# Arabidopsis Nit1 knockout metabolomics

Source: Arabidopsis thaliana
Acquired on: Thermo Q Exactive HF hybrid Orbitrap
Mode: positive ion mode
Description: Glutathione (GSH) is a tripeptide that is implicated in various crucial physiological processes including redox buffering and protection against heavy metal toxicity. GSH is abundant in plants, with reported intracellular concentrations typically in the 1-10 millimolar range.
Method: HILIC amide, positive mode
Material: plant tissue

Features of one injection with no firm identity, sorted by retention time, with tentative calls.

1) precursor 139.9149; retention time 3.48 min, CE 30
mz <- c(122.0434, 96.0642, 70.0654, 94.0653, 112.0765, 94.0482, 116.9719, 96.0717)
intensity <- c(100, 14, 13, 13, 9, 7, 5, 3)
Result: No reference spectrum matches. No formula scored well.

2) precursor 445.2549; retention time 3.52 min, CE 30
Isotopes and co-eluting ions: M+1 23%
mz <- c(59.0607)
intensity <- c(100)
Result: The ion is C21H37N2O8+. Another ion of the same compound would help confirm this. (p = 0.93).
Peak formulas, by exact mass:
59.0607 = C2H7N2+

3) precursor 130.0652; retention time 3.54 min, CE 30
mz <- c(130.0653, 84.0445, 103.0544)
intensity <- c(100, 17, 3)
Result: Ion formula probably C9H8N+. The spectrum may be mixed.

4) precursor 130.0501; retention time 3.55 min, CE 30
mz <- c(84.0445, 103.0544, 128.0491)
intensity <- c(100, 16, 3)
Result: Likely formula C5H7NO3 ([M+H]+, ion C5H8NO3+). (p = 0.71) The spectrum may be mixed.
Peak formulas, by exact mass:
84.0445 = C4H6NO+
Candidates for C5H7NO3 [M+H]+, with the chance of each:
0.11 Pyroglutamic acid, O=C1CCC(C(=O)O)N1
0.89 not listed

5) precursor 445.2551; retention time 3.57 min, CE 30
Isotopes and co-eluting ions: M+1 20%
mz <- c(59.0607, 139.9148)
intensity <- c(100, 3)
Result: The ion is C21H37N2O8+. Another ion of the same compound would help confirm this. (p = 0.92).
Peak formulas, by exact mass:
59.0607 = C2H7N2+

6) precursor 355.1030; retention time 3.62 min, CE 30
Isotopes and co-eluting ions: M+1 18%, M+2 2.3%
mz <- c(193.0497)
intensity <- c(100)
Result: [M+H]+ of C16H18O9; probably Scopolin, COc1cc2ccc(=O)oc2cc1OC1OC(CO)C(O)C(O)C1O or a near isomer. Class: Coumarins and derivatives. (p = 0.70).
Peak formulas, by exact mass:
193.0497 = C10H9O4+
Candidates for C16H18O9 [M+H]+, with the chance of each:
0.70 Scopolin, COc1cc2ccc(=O)oc2cc1OC1OC(CO)C(O)C(O)C1O
0.04 Magnolioside, COc1cc2oc(=O)ccc2cc1OC1OC(CO)C(O)C(O)C1O
0.26 not listed

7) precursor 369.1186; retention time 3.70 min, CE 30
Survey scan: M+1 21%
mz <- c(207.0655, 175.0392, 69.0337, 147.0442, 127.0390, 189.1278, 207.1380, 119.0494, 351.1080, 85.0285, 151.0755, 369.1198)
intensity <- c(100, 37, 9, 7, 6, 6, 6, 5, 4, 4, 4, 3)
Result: Tentatively Sinapoylhexoside, COc1cc(C=CC(=O)OC2OC(CO)C(O)C(O)C2O)cc(OC)c1O or a related isomer (C17H22O10, [M+H-H2O]+). Class: Cinnamic acids and derivatives. (p = 0.65).
Peak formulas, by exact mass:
369.1198 = precursor
351.1080 = C17H19O8+
207.1380 = C13H19O2+
207.0655 = C11H11O4+
189.1278 = C13H17O+
175.0392 = C10H7O3+
147.0442 = C9H7O2+
127.0390 = C6H7O3+
119.0494 = C8H7O+
69.0337 = C4H5O+
Candidates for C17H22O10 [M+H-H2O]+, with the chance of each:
0.28 Sinapoylhexoside, COc1cc(C=CC(=O)OC2OC(CO)C(O)C(O)C2O)cc(OC)c1O
0.07 COc1cc(C=CC(=O)OC(C=O)C(O)C(O)C(O)CO)cc(OC)c1O
0.03 COc1cc(C=CC(=O)OC2C(O)OC(CO)C(O)C2O)cc(OC)c1O (in silico)
0.62 not listed

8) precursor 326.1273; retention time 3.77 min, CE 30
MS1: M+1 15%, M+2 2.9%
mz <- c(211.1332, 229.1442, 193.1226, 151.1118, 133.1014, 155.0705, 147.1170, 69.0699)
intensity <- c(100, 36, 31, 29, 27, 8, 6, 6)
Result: Likely formula C12H20O7S ([M+NH4]+, ion C12H24NO7S+). Some main peaks are unassigned, so the spectrum may be mixed.

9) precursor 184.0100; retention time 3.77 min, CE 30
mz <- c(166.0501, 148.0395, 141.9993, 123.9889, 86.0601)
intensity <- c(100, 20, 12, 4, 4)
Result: Likely formula C4H9NO3S2 ([M+H]+, ion C4H10NO3S2+). Some main peaks are unassigned, so the spectrum may be mixed. The spectrum may be mixed.

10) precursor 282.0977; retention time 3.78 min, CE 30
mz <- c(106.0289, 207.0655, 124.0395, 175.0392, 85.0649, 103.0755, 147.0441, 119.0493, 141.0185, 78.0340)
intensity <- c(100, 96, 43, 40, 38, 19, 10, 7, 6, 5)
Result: Tentatively COc1cc(C=CC(=O)NCC(=O)O)cc(OC)c1O or a related isomer (C13H15NO6, [M+H]+). (p = 0.51) The spectrum may be mixed.
Peak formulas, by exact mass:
207.0655 = C11H11O4+
175.0392 = C10H7O3+
147.0441 = C9H7O2+
141.0185 = C6H5O4+
124.0395 = C6H6NO2+
119.0493 = C8H7O+
106.0289 = C6H4NO+
103.0755 = C5H11O2+
85.0649 = C5H9O+
78.0340 = C5H4N+
Candidates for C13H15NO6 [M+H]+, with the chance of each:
0.41 COc1cc(C=CC(=O)NCC(=O)O)cc(OC)c1O
0.07 COc1cc(C=CC(=O)O)cc(OC)c1OC(=O)CN (in silico)
0.52 not listed

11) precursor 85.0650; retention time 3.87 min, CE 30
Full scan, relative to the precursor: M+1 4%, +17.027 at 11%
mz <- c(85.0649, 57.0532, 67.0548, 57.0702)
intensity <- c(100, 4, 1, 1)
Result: The ion is C5H9O+.

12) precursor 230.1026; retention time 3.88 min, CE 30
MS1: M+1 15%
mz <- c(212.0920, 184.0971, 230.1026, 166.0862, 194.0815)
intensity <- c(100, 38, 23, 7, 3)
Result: Likely 1-(4-carboxybutanoyl)pyrrolidine-2-carboxylic acid, O=C(O)CCCC(=O)N1CCCC1C(=O)O (C10H15NO5, [M+H]+). Class: Carboxylic acids and derivatives. (p = 0.70).
Peak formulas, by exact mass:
230.1026 = precursor
212.0920 = C10H14NO4+
184.0971 = C9H14NO3+
166.0862 = C9H12NO2+
Candidates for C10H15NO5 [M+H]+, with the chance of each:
0.70 1-(4-carboxybutanoyl)pyrrolidine-2-carboxylic acid, O=C(O)CCCC(=O)N1CCCC1C(=O)O
0.03 1-[(3R)-3-carboxybutanoyl]pyrrolidine-2-carboxylic acid, CC(CC(=O)N1CCCC1C(=O)O)C(=O)O
0.27 not listed

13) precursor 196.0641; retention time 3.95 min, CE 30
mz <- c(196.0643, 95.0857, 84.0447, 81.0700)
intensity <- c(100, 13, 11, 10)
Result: Ion formula probably C6H14NO4S+. This scan alone may not settle the call. (p = 0.87) The spectrum may be mixed.
Peak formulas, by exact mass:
196.0643 = precursor
84.0447 = C4H6NO+
81.0700 = C6H9+

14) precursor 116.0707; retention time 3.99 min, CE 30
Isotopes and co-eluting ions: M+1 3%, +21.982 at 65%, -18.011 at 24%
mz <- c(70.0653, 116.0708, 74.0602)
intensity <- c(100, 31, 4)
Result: Likely formula C5H9NO2 ([M+H]+, ion C5H10NO2+). Class: Carboxylic acids and derivatives. (p = 0.78).
Peak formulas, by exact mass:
116.0708 = precursor
70.0653 = C4H8N+
Candidates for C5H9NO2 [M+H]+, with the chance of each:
0.36 Proline, O=C(O)C1CCCN1
0.64 not listed

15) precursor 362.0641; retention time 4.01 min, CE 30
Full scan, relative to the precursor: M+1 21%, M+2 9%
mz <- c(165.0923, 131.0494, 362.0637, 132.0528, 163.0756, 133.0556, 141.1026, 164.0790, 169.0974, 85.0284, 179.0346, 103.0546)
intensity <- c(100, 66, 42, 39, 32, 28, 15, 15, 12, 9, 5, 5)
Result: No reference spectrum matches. No formula scored well. Low-mass fragments fit 169.0974 C8H13N2O2+, 141.1026 C7H13N2O+, 103.0546 C8H7+, 85.0284 C4H5O2+.

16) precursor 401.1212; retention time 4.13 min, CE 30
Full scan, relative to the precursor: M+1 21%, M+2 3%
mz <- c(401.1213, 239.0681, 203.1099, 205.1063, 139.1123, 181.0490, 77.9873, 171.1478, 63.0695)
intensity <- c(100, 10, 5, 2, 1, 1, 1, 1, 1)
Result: Ion formula probably C19H22NaO8+. This scan alone may not settle the call. (p = 0.82).
Peak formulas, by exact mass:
401.1213 = precursor
239.0681 = C13H12NaO3+
181.0490 = C9H9O4+
139.1123 = C9H15O+
